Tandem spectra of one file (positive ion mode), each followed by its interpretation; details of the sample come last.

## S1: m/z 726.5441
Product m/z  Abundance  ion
81.070  252  C6H9+
93.070  74  C7H9+
95.086  225  C7H11+
107.087  63
109.101  99  C8H13+
119.086  264  C9H11+
121.101  64  C9H13+
123.117  65  C9H15+
169.026  67  C4H10O5P+
210.076  101  C10H12NO4+
382.230  69
424.270  81
599.504  1000  C39H67O4+
666.533  101
ID: A weak lead: PE O-36:4, C41H76NO7P, [M+H]+. (p = 0.58). RT 6.7 min.

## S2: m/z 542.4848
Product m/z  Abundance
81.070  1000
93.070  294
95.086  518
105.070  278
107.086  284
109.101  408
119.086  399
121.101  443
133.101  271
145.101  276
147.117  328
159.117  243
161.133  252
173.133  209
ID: Low-mass fragments fit 173.133 C13H17+, 161.133 C12H17+, 159.117 C12H15+, 147.117 C11H15+, 145.101 C11H13+, 133.101 C10H13+, 121.101 C9H13+, 119.086 C9H11+, 109.101 C8H13+, 107.086 C8H11+, 105.070 C8H9+, 95.086 C7H11+, 93.070 C7H9+, 81.070 C6H9+. RT 6.4 min.

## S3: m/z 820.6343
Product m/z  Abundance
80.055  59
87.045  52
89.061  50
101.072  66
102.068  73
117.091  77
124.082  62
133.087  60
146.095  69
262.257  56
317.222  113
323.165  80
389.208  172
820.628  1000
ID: Low-mass fragments fit 89.061 C4H9O2+, 87.045 C4H7O2+. RT 6.7 min.

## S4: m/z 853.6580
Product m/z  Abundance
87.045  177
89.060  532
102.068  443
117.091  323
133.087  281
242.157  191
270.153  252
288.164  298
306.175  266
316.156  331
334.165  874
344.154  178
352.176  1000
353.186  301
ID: Low-mass fragments fit 89.060 C4H9O2+, 87.045 C4H7O2+. RT 6.6 min.

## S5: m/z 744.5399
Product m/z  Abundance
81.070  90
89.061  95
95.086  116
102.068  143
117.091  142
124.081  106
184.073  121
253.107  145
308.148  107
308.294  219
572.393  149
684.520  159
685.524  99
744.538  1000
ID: Losses from the precursor: C2H4O2 to 684.520. Low-mass fragments fit 95.086 C7H11+, 89.061 C4H9O2+, 81.070 C6H9+. RT 6.7 min.

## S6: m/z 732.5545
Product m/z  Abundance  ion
81.070  401  C6H9+
83.086  153  C6H11+
95.086  406  C7H11+
109.101  221  C8H13+
123.117  124  C9H15+
134.982  306
169.026  260  C4H10O5P+
575.504  1000  C37H67O4+
576.507  581
577.514  200
602.522  176
603.532  255  C39H71O4+
604.537  97
621.486  248  C34H70O7P+
ID: Best ion formula, uncertain: C40H79NO8P+. (p = 0.76). RT 6.5 min.

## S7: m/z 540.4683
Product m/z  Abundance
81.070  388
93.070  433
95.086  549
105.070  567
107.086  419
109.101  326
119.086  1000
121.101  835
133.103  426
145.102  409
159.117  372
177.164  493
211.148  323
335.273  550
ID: Low-mass fragments fit 159.117 C12H15+, 145.102 C11H13+, 121.101 C9H13+, 119.086 C9H11+, 109.101 C8H13+, 107.086 C8H11+, 105.070 C8H9+, 95.086 C7H11+, 93.070 C7H9+, 81.070 C6H9+. RT 6.5 min.

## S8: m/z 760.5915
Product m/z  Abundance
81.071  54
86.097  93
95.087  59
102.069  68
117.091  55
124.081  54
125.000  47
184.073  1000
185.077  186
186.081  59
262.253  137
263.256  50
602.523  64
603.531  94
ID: Low-mass fragments fit 95.087 C7H11+, 86.097 C5H12N+. RT 6.4 min.

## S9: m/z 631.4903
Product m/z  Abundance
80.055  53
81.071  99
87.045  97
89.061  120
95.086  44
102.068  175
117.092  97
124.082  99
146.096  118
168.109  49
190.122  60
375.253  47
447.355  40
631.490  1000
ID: Ion C37H68NaO6+, likely [M+Na]+ of C37H68O6; structure open. RT 6.7 min.

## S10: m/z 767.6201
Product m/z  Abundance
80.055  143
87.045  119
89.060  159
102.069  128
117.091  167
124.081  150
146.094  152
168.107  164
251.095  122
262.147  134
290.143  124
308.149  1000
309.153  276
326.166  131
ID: Low-mass fragments fit 117.091 C6H13O2+, 89.060 C4H9O2+, 87.045 C4H7O2+. RT 6.7 min.

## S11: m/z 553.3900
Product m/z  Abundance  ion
263.198  54  C15H28NaO2+
313.180  1000  C15H30NaO3S+
314.183  182
315.177  43
553.390  449  precursor
ID: Ion C30H58NaO5S+, likely [M+Na]+ of C30H58O5S; structure open. (p = 0.71). RT 6.6 min.
Possible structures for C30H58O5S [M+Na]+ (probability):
Didodecyl 3,3'-sulphinylbispropionate, CCCCCCCCCCCCOC(=O)CC[S+]([O-])CCC(=O)OCCCCCCCCCCCC: 37%
something else: 63%

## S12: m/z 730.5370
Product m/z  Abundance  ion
81.069  450  C6H9+
83.085  172  C6H11+
93.069  151
95.084  458
109.101  271  C8H13+
121.101  174  C9H13+
123.117  141  C9H15+
156.964  165
169.026  226  C4H10O5P+
575.504  812  C37H67O4+
576.507  179
601.519  1000  C39H69O4+
602.522  509
603.532  195  C39H71O4+
ID: Best ion formula, uncertain: C40H77NO8P+. A better scan would help confirm this. (p = 0.88). RT 6.7 min.

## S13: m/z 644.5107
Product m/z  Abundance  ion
121.065  43  C8H9O+
123.080  39
139.075  95  C8H11O2+
149.060  54  C9H9O2+
167.070  103  C9H11O3+
169.086  24
177.055  50  C10H9O3+
185.081  79  C9H13O4+
195.065  116  C10H11O4+
213.076  1000  C10H13O5+
214.079  113
231.086  77  C10H15O6+
343.212  38
447.347  24
ID: Ion C36H70NO8+, likely [M+NH4]+ of C36H66O8; structure open. (p = 0.78). RT 6.6 min.

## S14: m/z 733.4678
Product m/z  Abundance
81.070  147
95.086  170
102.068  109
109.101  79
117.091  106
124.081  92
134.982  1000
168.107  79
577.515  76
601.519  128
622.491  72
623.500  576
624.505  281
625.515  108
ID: Low-mass fragments fit 109.101 C8H13+, 95.086 C7H11+, 81.070 C6H9+. RT 6.5 min.

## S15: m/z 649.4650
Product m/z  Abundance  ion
81.070  56  C6H9+
102.068  93
117.091  52  C6H13O2+
124.081  68
133.088  53
190.121  61
195.065  58  C10H11O4+
213.076  258  C10H13O5+
286.143  66
337.274  78  C21H37O3+
477.318  68  C26H46NaO6+
537.340  105  C28H50NaO8+
589.444  92  C34H62NaO6+ loss of C2H4O2
649.465  1000  precursor
ID: Ion C36H66NaO8+, likely [M+Na]+ of C36H66O8; structure open. A better scan would help confirm this. (p = 0.87). RT 6.6 min.

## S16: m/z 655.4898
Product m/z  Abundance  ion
80.055  100
89.060  82
102.068  145
117.091  125  C6H13O2+
124.081  132
133.086  72
146.094  92
168.107  78
190.120  88
282.279  71
319.224  261  C18H32NaO3+
320.228  71
375.249  88
655.491  1000  precursor
ID: Best ion formula, uncertain: C39H68NaO6+. A better scan would help confirm this. (p = 0.69). RT 6.7 min.

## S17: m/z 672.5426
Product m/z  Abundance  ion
80.055  157
87.045  86  C4H7O2+
89.061  121
102.067  157
117.091  150  C6H13O2+
124.081  182
133.087  101
167.072  75
168.109  119
195.068  103  C13H9NO+•
213.076  1000  C10H13O5+
214.079  145
322.311  129  C21H40NO+
447.353  90
ID: Best ion formula, uncertain: C38H74NO8+. This spectrum alone may not be enough to confirm it. (p = 0.51). RT 6.6 min.
Possible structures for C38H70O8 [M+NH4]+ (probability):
CCCCCCCCCCCCCCCCCCc1ccc(OCCOCCOCCOCCOCCOCCOCCO)cc1: 10%
something else: 90%

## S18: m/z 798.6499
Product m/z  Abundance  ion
81.070  45  C6H9+
93.070  47  C7H9+
94.065  51  C6H8N+
95.086  50  C7H11+
119.086  42  C9H11+
121.101  40  C9H13+
250.253  72  C17H32N+
262.253  1000  C18H32N+
263.256  215
280.263  71  C18H34NO+
600.572  160  C40H74NO2+
601.576  71
602.585  42  C40H76NO2+
618.582  80  C40H76NO3+
ID: A weak lead: HexCer 40:2;O3, C46H87NO9, [M+H]+. (p = 0.51). RT 6.5 min.

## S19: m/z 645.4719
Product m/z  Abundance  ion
117.034  23
145.028  209  C9H5O2+
146.032  23
177.055  1000  C10H9O3+
178.058  117
535.297  20
645.471  63  precursor
ID: Best ion formula, uncertain: C39H65O7+. (p = 0.87). RT 6.4 min.

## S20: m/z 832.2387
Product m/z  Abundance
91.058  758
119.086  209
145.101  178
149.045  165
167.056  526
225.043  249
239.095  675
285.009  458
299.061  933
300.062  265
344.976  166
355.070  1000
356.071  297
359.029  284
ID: Likely siloxane background ion. (p = 0.95). RT 6.4 min.

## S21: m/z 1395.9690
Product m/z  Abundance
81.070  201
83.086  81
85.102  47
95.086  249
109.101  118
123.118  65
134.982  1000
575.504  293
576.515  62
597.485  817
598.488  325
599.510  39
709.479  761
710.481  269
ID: The ion is C76H142NaO16P2+. Another ion of the same compound would help confirm this. Much of the strong signal is not assigned to this ion. RT 6.7 min.

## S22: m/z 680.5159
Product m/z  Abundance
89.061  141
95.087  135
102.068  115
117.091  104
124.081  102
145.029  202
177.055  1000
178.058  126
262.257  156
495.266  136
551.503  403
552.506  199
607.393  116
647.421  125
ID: Not annotated. RT 6.4 min.

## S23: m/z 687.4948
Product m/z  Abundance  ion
81.070  341  C6H9+
83.086  178  C6H11+
85.101  124  C6H13+
89.060  104
95.086  449  C7H11+
102.067  130
109.101  227  C8H13+
123.117  96  C9H15+
124.081  121
146.094  113
169.026  141  C4H10O5P+
575.504  1000  C37H67O4+
576.507  539
577.512  95
ID: Ion C38H72O8P+, likely [M+H]+ of C38H71O8P; structure open. (p = 0.85). RT 6.7 min.
Possible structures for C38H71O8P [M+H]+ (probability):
CCCCCC=CCC=CCCCCCCCC(=O)OC(COC(=O)CCCCCCCCCCCCCCC)COP(=O)(O)OC: 21%
CCCCCCCC=CCCCCCCCC(=O)OCC(COP(=O)(O)OC)OC(=O)CCCCCCCC=CCCCCCCC: 5%
something else: 74%

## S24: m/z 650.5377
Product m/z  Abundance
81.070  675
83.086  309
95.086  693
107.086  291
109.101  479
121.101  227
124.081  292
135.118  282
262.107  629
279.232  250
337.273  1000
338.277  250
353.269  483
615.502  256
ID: Losses from the precursor: H2O + NH3 to 615.502. Low-mass fragments fit 121.101 C9H13+, 109.101 C8H13+, 107.086 C8H11+, 95.086 C7H11+, 83.086 C6H11+, 81.070 C6H9+. RT 6.7 min.

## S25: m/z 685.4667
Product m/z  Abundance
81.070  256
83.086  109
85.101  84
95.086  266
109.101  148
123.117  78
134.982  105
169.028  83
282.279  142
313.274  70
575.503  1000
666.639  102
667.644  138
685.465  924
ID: Best ion formula, uncertain: C41H65O8+. Another ion of the same compound would help confirm this. RT 6.4 min.

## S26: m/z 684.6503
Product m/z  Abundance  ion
89.060  238
95.086  249  C7H11+
102.068  273
124.081  230
134.982  409
156.066  293  C7H10NO3+
264.269  534  C18H34N+
282.279  1000  C18H36NO+
283.282  238
300.289  281  C18H38NO2+
331.263  312  C22H35O2+
573.486  258
666.640  773  C42H84NO4+ loss of H2O
667.644  501
ID: Ion C42H86NO5+, likely [M+H]+ of C42H85NO5; structure open. (p = 0.98). RT 6.6 min.

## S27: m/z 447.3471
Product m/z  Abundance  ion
145.028  220  C9H5O2+
146.032  21
177.055  1000  C10H9O3+
178.058  117
195.065  212  C10H11O4+
196.069  24
ID: [M+H]+ of C28H46O4; a weak lead is octadecyl (E)-3-(4-hydroxy-3-methoxyphenyl)prop-2-enoate, CCCCCCCCCCCCCCCCCCOC(=O)C=Cc1ccc(O)c(OC)c1 or something close to it. Class: Cinnamic acids and derivatives. (p = 0.56). RT 6.6 min.
Possible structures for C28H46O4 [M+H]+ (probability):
octadecyl (E)-3-(4-hydroxy-3-methoxyphenyl)prop-2-enoate, CCCCCCCCCCCCCCCCCCOC(=O)C=Cc1ccc(O)c(OC)c1: 56%
COc1cc(C=CC(=O)OCCCCCCCCCCCCCCCC(C)C)ccc1O: 11%
something else: 33%

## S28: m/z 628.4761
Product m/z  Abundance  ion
149.060  604  C9H9O2+
151.075  343  C9H11O2+
167.071  141  C9H11O3+
169.050  462  C8H9O4+
179.034  249  C9H7O4+
195.065  515  C10H11O4+
197.081  295  C10H13O4+
221.045  922  C11H9O5+
223.061  304  C11H11O5+
239.055  862  C11H11O6+
240.059  144
241.071  1000  C11H13O6+
295.117  242  C15H19O6+
297.132  341  C15H21O6+
ID: Best ion formula, uncertain: C35H66NO8+. A better scan would help confirm this. (p = 0.65). RT 6.5 min.

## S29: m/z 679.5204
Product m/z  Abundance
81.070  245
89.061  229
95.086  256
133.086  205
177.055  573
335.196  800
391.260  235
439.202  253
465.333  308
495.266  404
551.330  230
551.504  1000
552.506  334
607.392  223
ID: Low-mass fragments fit 95.086 C7H11+, 89.061 C4H9O2+, 81.070 C6H9+. RT 6.3 min.

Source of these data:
Organism: Zea mays
MS platform: Q-Exactive
Preparation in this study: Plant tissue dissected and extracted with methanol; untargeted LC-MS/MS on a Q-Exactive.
Material: corn plant tissue
Extract: methanol
Treatment: untreated control
Project: Corn-Bacillus Interaction V
